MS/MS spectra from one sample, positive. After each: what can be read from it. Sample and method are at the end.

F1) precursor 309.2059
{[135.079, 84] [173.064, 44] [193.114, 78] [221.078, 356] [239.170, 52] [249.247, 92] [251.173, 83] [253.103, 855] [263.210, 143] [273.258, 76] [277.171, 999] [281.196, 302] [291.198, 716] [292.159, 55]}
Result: The ion is C18H29O4+. This scan alone may not settle the call. Much of the strong signal is not assigned to this ion. Elutes at 10.4 min.

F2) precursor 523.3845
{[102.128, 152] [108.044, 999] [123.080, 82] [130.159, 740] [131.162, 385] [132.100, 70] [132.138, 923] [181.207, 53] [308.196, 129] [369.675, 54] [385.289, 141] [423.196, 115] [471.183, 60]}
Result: Low-mass fragments fit 132.138 C7H18NO+, 130.159 C8H20N+, 102.128 C6H16N+. No formula scored well. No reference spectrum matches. Elutes at 11.2 min.

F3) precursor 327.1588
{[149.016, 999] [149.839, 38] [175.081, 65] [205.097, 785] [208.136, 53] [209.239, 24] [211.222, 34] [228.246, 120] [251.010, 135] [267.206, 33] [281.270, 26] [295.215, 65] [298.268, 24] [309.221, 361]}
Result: The ion is C20H23O4+. This scan alone may not settle the call. Much of the strong signal is not assigned to this ion. Elutes at 10.6 min.

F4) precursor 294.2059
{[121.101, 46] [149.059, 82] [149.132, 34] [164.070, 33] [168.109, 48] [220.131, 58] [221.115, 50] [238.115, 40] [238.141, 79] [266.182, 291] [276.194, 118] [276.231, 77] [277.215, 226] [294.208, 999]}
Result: Likely formula C17H27NO3 ([M+H]+, ion C17H28NO3+). Elutes at 11.4 min.

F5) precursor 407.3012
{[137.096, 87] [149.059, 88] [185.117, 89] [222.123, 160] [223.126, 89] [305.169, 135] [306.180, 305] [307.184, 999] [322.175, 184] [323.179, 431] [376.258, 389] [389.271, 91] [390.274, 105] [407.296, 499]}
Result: Precursor loses NH3 to 390.274, CH5N to 376.258. No formula scored well. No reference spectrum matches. Elutes at 10.1 min.

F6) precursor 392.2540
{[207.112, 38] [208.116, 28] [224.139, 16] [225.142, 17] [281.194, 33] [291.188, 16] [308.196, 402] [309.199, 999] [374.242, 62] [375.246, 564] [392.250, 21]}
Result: The ion is C21H34N3O4+. This scan alone may not settle the call. Elutes at 11.7 min.

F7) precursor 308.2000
{[206.245, 19] [207.105, 999] [207.889, 18] [224.152, 445] [225.181, 123] [290.189, 121] [C21H24N+ loss of H2O] [291.178, 161]}
Result: Best ion formula, uncertain: C21H26NO+. Elutes at 11.0 min.
Candidates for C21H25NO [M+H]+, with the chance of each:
(3-hexan-3-yl-5-phenyl-1H-indol-7-yl)methanol, CCCC(CC)c1c[nH]c2c(CO)cc(-c3ccccc3)cc12 (0.12)
OC(c1ccc2ccccc2n1)C12CC(C3CCCCC3)(C1)C2 (0.04)
not listed (0.84)

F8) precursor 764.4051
{[101.059, 999] [C5H9O2+] [111.044, 334] [C6H7O2+] [115.075, 953] [C6H11O2+] [129.054, 209] [C6H9O3+] [169.085, 127] [C9H13O3+] [183.101, 278] [C10H15O3+] [187.096, 314] [C9H15O4+] [201.111, 104] [C10H17O4+] [241.143, 276] [C13H21O4+] [255.158, 88] [C14H23O4+] [287.148, 205] [C14H23O6+] [301.163, 430] [C15H25O6+] [315.179, 47] [C16H27O6+] [387.200, 26]}
Result: Best ion formula, uncertain: C36H62NO16+. Elutes at 10.8 min.

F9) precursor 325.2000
{[98.975, 51] [140.143, 142] [163.075, 137] [C10H11O2+ loss of C8H18O3] [167.106, 81] [C10H15O2+ loss of C8H14O3] [199.132, 75] [C11H19O3+ loss of C7H10O2] [207.101, 205] [C12H15O3+ loss of C6H14O2] [209.116, 418] [C12H17O3+ loss of C6H12O2] [237.111, 865] [C13H17O4+ loss of C5H12O] [239.131, 52] [265.179, 678] [C16H25O3+ loss of C2H4O2] [269.137, 150] [C14H21O5+ loss of C4H8] [283.120, 73] [293.174, 999] [C17H25O4+ loss of CH4O] [325.200, 171] [precursor]}
Result: Likely formula C18H28O5 ([M+H]+, ion C18H29O5+). Elutes at 11.8 min.

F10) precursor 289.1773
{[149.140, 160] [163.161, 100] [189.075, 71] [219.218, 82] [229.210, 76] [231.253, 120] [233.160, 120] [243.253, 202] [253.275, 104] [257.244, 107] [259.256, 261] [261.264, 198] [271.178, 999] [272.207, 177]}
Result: Best ion formula, uncertain: C18H25O3+. This scan alone may not settle the call. Much of the strong signal is not assigned to this ion. Elutes at 10.4 min.

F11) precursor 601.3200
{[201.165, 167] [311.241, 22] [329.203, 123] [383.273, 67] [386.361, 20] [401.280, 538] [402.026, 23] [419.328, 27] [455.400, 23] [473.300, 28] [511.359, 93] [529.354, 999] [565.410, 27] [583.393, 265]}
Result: The ion is C30H49O12+. This scan alone may not settle the call. Much of the strong signal is not assigned to this ion. Elutes at 9.6 min.

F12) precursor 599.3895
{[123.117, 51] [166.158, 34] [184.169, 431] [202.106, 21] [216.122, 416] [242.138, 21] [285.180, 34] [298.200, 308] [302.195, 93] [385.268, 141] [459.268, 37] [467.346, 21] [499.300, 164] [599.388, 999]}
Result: Low-mass fragments fit 166.158 C11H20N+, 123.117 C9H15+. No formula scored well. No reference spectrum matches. Elutes at 10.5 min.

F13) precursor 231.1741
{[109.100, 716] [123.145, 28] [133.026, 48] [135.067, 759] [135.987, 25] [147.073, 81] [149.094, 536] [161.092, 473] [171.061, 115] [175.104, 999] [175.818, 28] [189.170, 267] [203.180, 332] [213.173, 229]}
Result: The ion is C16H23O+. This scan alone may not settle the call. Much of the strong signal is not assigned to this ion. Elutes at 10.3 min.

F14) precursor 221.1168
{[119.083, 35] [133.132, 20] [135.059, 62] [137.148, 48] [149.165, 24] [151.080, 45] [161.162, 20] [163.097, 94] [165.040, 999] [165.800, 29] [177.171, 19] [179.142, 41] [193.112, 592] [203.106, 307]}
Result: Best ion formula, uncertain: C13H17O3+. This scan alone may not settle the call. Much of the strong signal is not assigned to this ion. Elutes at 11.2 min.

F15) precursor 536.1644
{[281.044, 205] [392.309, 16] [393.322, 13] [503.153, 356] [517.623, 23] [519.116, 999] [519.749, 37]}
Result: Likely siloxane background ion. This scan alone may not settle the call. Elutes at 11.5 min.

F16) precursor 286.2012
{[123.116, 596] [C9H15+ loss of C6H13NO4] [133.101, 970] [C10H13+ loss of C5H15NO4] [140.107, 739] [C8H14NO+ loss of C7H14O3] [149.059, 698] [C9H9O2+ loss of C6H19NO2] [160.976, 572] [186.146, 805] [203.079, 739] [228.195, 704] [C13H26NO2+ loss of C2H2O2] [251.199, 552] [254.212, 499] [268.148, 999] [268.226, 640] [269.093, 531] [269.175, 813] [C15H25O4+ loss of NH3]}
Result: Best ion formula, uncertain: C15H28NO4+. Elutes at 9.5 min.

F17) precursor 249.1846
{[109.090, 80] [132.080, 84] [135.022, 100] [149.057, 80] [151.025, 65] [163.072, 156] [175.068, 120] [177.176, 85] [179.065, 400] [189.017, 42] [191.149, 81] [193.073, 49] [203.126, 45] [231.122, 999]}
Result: The ion is C16H25O2+. This scan alone may not settle the call. Much of the strong signal is not assigned to this ion. Elutes at 10.6 min.

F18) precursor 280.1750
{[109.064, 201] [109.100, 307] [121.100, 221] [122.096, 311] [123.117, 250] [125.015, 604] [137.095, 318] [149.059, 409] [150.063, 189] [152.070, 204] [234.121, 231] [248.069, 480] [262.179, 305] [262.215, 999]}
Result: Low-mass fragments fit 123.117 C9H15+, 122.096 C8H12N+. No formula scored well. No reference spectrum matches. Elutes at 10.2 min.

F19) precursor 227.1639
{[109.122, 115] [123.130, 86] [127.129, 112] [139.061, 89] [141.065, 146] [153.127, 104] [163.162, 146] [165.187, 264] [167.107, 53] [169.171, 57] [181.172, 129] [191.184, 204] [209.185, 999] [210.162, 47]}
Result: The ion is C13H23O3+. This scan alone may not settle the call. Much of the strong signal is not assigned to this ion. Elutes at 11.3 min.

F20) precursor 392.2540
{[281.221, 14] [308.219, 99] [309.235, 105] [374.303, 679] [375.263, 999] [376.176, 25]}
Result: The ion is C21H34N3O4+. This scan alone may not settle the call. Much of the strong signal is not assigned to this ion. Elutes at 11.7 min.

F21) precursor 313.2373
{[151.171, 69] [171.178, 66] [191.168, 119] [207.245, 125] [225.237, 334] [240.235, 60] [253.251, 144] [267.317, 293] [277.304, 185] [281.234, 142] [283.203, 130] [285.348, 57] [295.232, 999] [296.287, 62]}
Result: Best ion formula, uncertain: C18H33O4+. This scan alone may not settle the call. Much of the strong signal is not assigned to this ion. Elutes at 9.4 min.

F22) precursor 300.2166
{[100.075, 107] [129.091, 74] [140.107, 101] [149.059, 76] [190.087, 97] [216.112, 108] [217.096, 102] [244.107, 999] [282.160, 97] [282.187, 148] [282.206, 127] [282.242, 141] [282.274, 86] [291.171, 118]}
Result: Best ion formula, uncertain: C16H30NO4+. This ion alone may not settle the call. Elutes at 11.3 min.

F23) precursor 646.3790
{[111.044, 279] [C6H7O2+] [124.112, 261] [129.054, 309] [C6H9O3+] [140.143, 70] [147.065, 58] [C6H11O4+] [183.100, 289] [C10H15O3+] [201.111, 999] [C10H17O4+] [255.158, 147] [C14H23O4+] [270.169, 149] [C14H24NO4+] [329.158, 156] [C16H25O7+] [401.215, 254] [C20H33O8+] [402.209, 176] [C19H32NO8+] [407.288, 75] [557.335, 76]}
Result: Best ion formula, uncertain: C32H56NO12+. Elutes at 9.9 min.

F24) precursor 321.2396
{[91.054, 50] [C7H7+] [109.101, 30] [123.116, 22] [149.059, 22] [151.072, 626] [C7H12NaO2+ loss of C11H22O] [209.114, 22] [221.150, 666] [C12H22NaO2+ loss of C6H12O] [233.150, 126] [C13H22NaO2+ loss of C5H12O] [239.161, 41] [C12H24NaO3+ loss of C6H10] [245.150, 51] [251.161, 999] [C13H24NaO3+ loss of C5H10] [291.229, 21] [303.229, 55] [C18H32NaO2+ loss of H2O] [321.239, 830] [precursor]}
Result: Best ion formula, uncertain: C18H34NaO3+. The call may need more than this one scan. Elutes at 11.4 min.

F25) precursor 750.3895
{[101.059, 999] [C5H9O2+] [111.044, 105] [C6H7O2+] [115.075, 315] [C6H11O2+] [129.054, 53] [C6H9O3+] [169.085, 115] [C9H13O3+] [183.101, 92] [C10H15O3+] [187.096, 205] [C9H15O4+] [227.126, 58] [C12H19O4+] [241.142, 222] [C13H21O4+] [287.148, 743] [C14H23O6+] [301.163, 536] [C15H25O6+] [373.184, 52] [C18H29O8+] [473.237, 75] [C23H37O10+] [487.252, 154] [C24H39O10+]}
Result: Likely formula C35H56O16 ([M+NH4]+, ion C35H60NO16+). Elutes at 10.1 min.

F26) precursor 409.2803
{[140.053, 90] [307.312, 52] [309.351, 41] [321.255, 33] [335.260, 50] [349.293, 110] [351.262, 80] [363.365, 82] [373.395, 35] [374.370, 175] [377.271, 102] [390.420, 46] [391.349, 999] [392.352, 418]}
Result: Best ion formula, uncertain: C21H37N4O4+. This ion alone may not settle the call. Much of the strong signal is not assigned to this ion. Elutes at 10.9 min.

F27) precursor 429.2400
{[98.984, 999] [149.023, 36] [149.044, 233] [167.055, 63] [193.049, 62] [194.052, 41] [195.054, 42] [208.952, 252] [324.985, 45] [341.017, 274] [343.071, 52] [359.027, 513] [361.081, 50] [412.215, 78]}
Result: Likely siloxane background ion. Elutes at 10.3 min.

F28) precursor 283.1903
{[109.101, 539] [C8H13+ loss of C8H14O4] [123.117, 415] [C9H15+ loss of C7H12O4] [135.080, 354] [C9H11O+ loss of C7H16O3] [153.091, 367] [C9H13O2+ loss of C7H14O2] [163.148, 639] [C12H19+ loss of C4H8O4] [165.163, 842] [C12H21+ loss of C4H6O4] [195.101, 441] [C11H15O3+ loss of C5H12O] [205.158, 530] [C14H21O+ loss of C2H6O3] [209.153, 766] [C13H21O2+ loss of C3H6O2] [227.082, 545] [233.153, 532] [C15H21O2+ loss of CH6O2] [251.163, 384] [C15H23O3+ loss of CH4O] [265.122, 972] [283.189, 999] [precursor]}
Result: Likely formula C16H26O4 ([M+H]+, ion C16H27O4+). Elutes at 10.8 min.

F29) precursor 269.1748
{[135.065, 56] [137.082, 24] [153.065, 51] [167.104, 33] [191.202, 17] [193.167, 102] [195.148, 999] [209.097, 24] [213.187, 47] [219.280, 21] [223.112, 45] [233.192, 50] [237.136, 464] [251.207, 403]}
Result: The ion is C15H25O4+. This scan alone may not settle the call. Much of the strong signal is not assigned to this ion. Elutes at 9.5 min.

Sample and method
Species: Homo sapiens
Mass spectrometer: LTQ Orbitrap Velos
Treatment: icMERS-CoV infection
Time: 0 h
Method: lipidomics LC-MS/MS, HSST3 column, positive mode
Material: primary lung fibroblasts
Study: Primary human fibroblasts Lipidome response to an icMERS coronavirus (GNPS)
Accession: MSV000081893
